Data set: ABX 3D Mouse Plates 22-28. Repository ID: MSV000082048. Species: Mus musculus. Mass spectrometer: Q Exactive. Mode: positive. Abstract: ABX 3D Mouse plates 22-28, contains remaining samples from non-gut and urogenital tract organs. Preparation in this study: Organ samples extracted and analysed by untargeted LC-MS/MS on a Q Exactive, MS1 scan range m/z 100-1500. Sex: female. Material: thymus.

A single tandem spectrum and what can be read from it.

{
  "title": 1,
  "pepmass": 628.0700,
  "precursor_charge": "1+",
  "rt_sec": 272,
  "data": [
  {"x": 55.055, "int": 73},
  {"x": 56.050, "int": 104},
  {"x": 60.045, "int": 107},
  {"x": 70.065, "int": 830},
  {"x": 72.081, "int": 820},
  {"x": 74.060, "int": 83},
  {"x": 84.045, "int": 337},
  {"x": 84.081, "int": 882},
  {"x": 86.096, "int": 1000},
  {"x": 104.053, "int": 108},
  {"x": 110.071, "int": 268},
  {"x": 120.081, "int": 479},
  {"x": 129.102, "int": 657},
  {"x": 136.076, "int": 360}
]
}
Small ions: 136.076 C8H10NO+, 129.102 C6H13N2O+, 120.081 C8H10N+, 110.071 C5H8N3+, 86.096 C5H12N+, 84.081 C5H10N+, 84.045 C4H6NO+, 74.060 C3H8NO+, 72.081 C4H10N+, 70.065 C4H8N+, 60.045 C2H6NO+, 56.050 C3H6N+, 55.055 C4H7+. Possible markers: 136.076 (tyrosine immonium), 120.081 (phenylalanine immonium), 110.071 (histidine immonium).
